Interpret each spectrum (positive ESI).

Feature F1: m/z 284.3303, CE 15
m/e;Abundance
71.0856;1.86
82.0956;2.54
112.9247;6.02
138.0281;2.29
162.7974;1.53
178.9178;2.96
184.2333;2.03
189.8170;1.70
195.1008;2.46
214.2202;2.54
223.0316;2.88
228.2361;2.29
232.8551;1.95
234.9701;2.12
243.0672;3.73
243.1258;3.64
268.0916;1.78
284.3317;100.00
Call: Fragments with one fitting formula: 71.0856 C5H11+. Observed at 21.1 min.

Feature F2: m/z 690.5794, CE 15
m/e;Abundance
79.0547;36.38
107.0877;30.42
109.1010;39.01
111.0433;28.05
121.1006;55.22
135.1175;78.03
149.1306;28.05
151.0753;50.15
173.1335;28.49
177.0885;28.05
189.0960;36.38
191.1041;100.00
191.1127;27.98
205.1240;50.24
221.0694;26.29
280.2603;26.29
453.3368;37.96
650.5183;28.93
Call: Fragments with one fitting formula: 135.1175 C10H15+, 79.0547 C6H7+. Observed at 21.5 min.

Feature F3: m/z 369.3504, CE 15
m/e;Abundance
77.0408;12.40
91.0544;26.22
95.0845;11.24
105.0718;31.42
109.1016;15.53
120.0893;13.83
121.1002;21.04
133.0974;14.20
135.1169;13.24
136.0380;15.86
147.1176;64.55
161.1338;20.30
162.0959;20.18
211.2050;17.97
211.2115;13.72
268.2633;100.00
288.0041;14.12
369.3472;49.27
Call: Ion formula probably C27H45+. This spectrum alone may not be enough to confirm it. Some main peaks are unassigned, so the spectrum may be mixed. Observed at 21.5 min.

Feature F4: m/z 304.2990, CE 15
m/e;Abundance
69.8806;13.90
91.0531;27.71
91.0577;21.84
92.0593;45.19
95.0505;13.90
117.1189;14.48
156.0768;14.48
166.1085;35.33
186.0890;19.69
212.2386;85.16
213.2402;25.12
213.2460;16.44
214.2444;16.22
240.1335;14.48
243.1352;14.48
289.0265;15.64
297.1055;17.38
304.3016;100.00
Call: [M]+ of C21H38N; a weak lead is Benzododecinium, CCCCCCCCCCCC[N+](C)(C)Cc1ccccc1 or something close to it. Some main peaks are unassigned, so the spectrum may be mixed. Observed at 21.4 min.

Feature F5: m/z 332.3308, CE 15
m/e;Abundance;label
50.9641;6.66;
51.0494;3.70;
91.0557;16.27;C7H7+
92.0594;4.07;
99.0115;4.81;
108.0716;7.15;
149.9217;5.18;
171.8589;6.54;
184.1767;4.44;
196.8832;5.05;
212.0035;3.94;
235.7895;4.93;
236.0346;4.19;
240.2694;53.03;C16H34N+
241.2731;11.47;
243.1038;4.93;
295.6752;5.30;
332.3315;100.00;C23H42N+ (precursor)
Call: [M]+ of C23H42N; a weak lead is Benzyl-dimethyl-tetradecylammonium, CCCCCCCCCCCCCC[N+](C)(C)Cc1ccccc1 or something close to it. Likely class: Benzene and substituted derivatives. Observed at 21.4 min.
Structure candidates, most likely first: Benzyl-dimethyl-tetradecylammonium, CCCCCCCCCCCCCC[N+](C)(C)Cc1ccccc1 as [M]+ (0.59) | N-benzylhexadecan-1-amine, CCCCCCCCCCCCCCCCNCc1ccccc1 as [M+H]+ (0.09) | Piptamine(antibiotic), CCCCCCCCCCCCCCCN(C)Cc1ccccc1 as [M+H]+ (0.06) | not listed (0.26)

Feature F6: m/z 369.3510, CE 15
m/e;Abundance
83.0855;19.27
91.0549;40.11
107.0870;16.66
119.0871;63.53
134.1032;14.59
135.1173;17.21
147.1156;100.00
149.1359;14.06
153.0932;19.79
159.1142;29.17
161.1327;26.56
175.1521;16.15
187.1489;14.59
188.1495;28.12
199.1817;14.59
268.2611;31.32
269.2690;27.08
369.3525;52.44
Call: Ion formula probably C27H45+. This spectrum alone may not be enough to confirm it. Some main peaks are unassigned, so the spectrum may be mixed. Observed at 21.1 min.

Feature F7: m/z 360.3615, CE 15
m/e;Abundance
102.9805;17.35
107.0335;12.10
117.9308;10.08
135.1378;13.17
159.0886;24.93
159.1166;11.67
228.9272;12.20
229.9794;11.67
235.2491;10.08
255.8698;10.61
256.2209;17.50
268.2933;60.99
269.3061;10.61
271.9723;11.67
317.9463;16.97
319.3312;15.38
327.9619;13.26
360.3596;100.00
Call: Ion formula probably C25H46N+. Some main peaks are unassigned, so the spectrum may be mixed. Observed at 21.4 min.

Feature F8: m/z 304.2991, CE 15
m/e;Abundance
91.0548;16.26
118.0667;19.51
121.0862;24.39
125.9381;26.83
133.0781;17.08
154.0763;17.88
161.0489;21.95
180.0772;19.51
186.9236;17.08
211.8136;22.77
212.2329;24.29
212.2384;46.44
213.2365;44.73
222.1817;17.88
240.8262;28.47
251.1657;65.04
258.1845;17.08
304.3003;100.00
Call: Ion formula probably C21H38N+. Some main peaks are unassigned, so the spectrum may be mixed. Observed at 21.6 min.

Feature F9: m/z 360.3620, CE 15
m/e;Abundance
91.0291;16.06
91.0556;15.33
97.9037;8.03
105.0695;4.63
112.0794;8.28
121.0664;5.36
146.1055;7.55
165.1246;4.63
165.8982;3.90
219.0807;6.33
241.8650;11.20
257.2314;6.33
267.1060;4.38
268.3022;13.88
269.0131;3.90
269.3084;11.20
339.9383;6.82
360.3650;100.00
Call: Ion formula probably C25H46N+. Observed at 21.6 min.

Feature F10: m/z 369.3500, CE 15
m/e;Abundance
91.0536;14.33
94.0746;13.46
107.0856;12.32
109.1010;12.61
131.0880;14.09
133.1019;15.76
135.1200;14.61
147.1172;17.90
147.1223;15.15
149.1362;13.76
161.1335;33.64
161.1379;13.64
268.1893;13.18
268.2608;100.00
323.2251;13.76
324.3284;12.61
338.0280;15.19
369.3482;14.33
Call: Precursor loses CH3NO to 324.3284. Fragments with one fitting formula: 107.0856 C8H11+. Ranked ion formulas (unconfirmed): C22H45N2O2+, score 0.13. Observed at 21.3 min.

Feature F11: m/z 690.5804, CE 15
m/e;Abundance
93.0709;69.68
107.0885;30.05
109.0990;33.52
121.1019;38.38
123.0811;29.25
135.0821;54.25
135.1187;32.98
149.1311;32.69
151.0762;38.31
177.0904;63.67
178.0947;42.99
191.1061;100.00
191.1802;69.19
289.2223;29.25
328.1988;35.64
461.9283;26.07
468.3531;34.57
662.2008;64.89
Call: Fragments with one fitting formula: 121.1019 C9H13+, 93.0709 C7H9+. Observed at 21.1 min.

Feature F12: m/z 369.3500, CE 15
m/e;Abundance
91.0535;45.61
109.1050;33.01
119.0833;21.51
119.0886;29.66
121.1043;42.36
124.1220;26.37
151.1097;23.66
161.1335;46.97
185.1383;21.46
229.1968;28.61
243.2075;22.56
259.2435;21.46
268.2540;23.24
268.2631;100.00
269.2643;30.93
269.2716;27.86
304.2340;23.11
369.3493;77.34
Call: Ion formula probably C27H45+. This spectrum alone may not be enough to confirm it. Some main peaks are unassigned, so the spectrum may be mixed. Observed at 21.3 min.

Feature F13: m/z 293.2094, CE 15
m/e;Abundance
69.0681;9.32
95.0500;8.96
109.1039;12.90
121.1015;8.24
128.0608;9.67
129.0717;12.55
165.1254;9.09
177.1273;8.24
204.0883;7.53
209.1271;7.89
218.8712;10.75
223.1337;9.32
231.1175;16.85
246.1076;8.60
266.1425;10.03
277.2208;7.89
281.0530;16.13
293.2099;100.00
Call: Fragments with one fitting formula: 121.1015 C9H13+, 69.0681 C5H9+. Observed at 21.5 min.

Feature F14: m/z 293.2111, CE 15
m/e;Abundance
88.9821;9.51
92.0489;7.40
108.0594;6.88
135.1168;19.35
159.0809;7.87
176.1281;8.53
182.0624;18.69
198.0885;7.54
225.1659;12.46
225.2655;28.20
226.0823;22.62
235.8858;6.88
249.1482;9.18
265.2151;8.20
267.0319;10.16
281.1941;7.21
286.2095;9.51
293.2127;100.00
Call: Ion formula probably C18H29O3+. This spectrum alone may not be enough to confirm it. Observed at 21.2 min.

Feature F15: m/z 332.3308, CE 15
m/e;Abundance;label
91.0532;26.49;C7H7+
142.0662;4.83;
168.1656;3.27;
177.0313;5.14;
190.1020;12.00;
215.1259;7.17;
217.0187;4.21;
221.1098;4.21;
240.2703;43.43;C16H34N+
241.2705;10.91;
267.9389;6.39;
290.0292;4.05;
294.9943;4.21;
304.1952;6.54;
317.1122;7.32;
320.1075;3.74;
329.2922;4.99;
332.3300;100.00;C23H42N+ (precursor)
Call: [M]+ of C23H42N; a weak lead is Benzyl-dimethyl-tetradecylammonium, CCCCCCCCCCCCCC[N+](C)(C)Cc1ccccc1 or something close to it. Observed at 21.6 min.
Structure candidates, most likely first: Benzyl-dimethyl-tetradecylammonium, CCCCCCCCCCCCCC[N+](C)(C)Cc1ccccc1 as [M]+ (0.54) | N-benzylhexadecan-1-amine, CCCCCCCCCCCCCCCCNCc1ccccc1 as [M+H]+ (0.06) | Piptamine(antibiotic), CCCCCCCCCCCCCCCN(C)Cc1ccccc1 as [M+H]+ (0.04) | not listed (0.36)

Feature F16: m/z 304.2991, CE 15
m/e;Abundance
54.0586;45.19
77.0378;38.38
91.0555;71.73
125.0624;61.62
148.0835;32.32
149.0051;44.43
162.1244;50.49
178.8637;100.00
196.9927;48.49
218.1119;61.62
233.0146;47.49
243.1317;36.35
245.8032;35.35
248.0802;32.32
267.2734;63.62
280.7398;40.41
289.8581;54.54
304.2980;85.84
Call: No confident match or formula. Observed at 21.6 min.

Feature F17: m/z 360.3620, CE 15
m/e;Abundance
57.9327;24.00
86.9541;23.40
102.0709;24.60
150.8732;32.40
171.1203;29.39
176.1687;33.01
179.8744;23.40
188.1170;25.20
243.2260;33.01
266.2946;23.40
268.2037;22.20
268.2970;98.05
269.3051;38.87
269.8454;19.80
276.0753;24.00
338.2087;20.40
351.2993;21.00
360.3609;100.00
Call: [M]+ of C25H46N; a weak lead is Cetalkonium, CCCCCCCCCCCCCCCC[N+](C)(C)Cc1ccccc1 or something close to it. Some main peaks are unassigned, so the spectrum may be mixed. Observed at 21.6 min.

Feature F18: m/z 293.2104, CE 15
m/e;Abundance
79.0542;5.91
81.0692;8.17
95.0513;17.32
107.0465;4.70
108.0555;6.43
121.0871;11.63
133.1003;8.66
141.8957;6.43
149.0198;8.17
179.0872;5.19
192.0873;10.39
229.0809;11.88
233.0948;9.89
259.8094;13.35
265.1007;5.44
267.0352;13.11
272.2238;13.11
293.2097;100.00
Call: Ion formula probably C18H29O3+. This spectrum alone may not be enough to confirm it. Observed at 21.3 min.

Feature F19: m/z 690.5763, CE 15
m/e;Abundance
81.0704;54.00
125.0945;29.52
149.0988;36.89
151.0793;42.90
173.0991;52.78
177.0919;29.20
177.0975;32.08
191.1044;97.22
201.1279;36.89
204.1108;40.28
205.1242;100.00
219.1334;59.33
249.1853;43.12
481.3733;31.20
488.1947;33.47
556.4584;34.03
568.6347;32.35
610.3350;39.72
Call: Fragments with one fitting formula: 81.0704 C6H9+. Observed at 21.3 min.

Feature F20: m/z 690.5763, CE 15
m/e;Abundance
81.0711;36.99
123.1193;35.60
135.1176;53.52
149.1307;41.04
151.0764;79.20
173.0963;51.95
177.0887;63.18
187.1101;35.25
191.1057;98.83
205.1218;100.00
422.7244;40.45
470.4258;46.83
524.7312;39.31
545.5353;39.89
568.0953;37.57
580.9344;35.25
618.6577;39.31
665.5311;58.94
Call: Fragments with one fitting formula: 135.1176 C10H15+, 81.0711 C6H9+. Ranked ion formulas (unconfirmed): C41H76N3O5+, score 0.19. Observed at 21.3 min.

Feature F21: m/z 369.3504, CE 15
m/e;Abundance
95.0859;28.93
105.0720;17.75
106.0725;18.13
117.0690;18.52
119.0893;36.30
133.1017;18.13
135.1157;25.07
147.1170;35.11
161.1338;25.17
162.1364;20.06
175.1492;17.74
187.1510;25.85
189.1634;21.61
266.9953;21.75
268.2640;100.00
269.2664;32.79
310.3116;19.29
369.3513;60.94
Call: Ion formula probably C27H45+. This spectrum alone may not be enough to confirm it. Some main peaks are unassigned, so the spectrum may be mixed. Observed at 21.5 min.

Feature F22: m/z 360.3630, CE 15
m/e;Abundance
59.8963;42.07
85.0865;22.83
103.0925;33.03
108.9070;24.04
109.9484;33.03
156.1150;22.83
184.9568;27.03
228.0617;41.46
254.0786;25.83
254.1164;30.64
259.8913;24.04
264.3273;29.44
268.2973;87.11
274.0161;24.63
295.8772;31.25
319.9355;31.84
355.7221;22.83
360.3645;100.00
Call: Ion formula probably C25H46N+. A better scan would help confirm this. Some main peaks are unassigned, so the spectrum may be mixed. Observed at 21.2 min.

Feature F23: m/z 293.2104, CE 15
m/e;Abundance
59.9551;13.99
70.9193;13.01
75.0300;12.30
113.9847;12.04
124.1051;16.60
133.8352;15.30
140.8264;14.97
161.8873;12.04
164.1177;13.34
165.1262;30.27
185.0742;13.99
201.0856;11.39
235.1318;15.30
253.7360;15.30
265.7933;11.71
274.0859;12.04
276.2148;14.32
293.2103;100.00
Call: Not annotated. Observed at 21.3 min.

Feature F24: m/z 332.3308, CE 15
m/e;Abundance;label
58.0663;13.61;C3H8N+
84.0390;7.24;
84.0575;9.00;
91.0550;48.05;C7H7+
100.8984;10.10;
109.8656;7.90;
122.0235;7.90;
164.0393;8.56;
200.2042;12.51;
216.0030;8.12;
240.2687;100.00;C16H34N+
241.2742;14.40;
256.3006;9.00;C17H38N+
262.2584;11.63;
278.0579;13.39;
309.7615;7.46;
321.0509;9.44;
332.3293;80.76;C23H42N+ (precursor)
Call: [M]+ of C23H42N; a weak lead is Benzyl-dimethyl-tetradecylammonium, CCCCCCCCCCCCCC[N+](C)(C)Cc1ccccc1 or something close to it. Observed at 21.6 min.
Structure candidates, most likely first: Benzyl-dimethyl-tetradecylammonium, CCCCCCCCCCCCCC[N+](C)(C)Cc1ccccc1 as [M]+ (0.62) | N-benzylhexadecan-1-amine, CCCCCCCCCCCCCCCCNCc1ccccc1 as [M+H]+ (0.03) | not listed (0.35)

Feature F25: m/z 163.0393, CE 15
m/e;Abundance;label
66.0477;21.58;
77.0376;15.22;C6H5+
105.0328;100.00;C7H5O+
133.0528;20.65;
134.1095;15.22;
135.0435;54.35;C8H7O2+
140.8783;15.22;
Call: Likely formula C9H6O3 ([M+H]+, ion C9H7O3+). A better scan would help confirm this. Observed at 21.6 min.
Structure candidates for C9H6O3 [M+H]+, most likely first: 3-hydroxycumarine, O=c1oc2ccccc2cc1O (0.21) | not listed (0.79)

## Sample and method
Acquired on: Waters SYNAPT G2-S
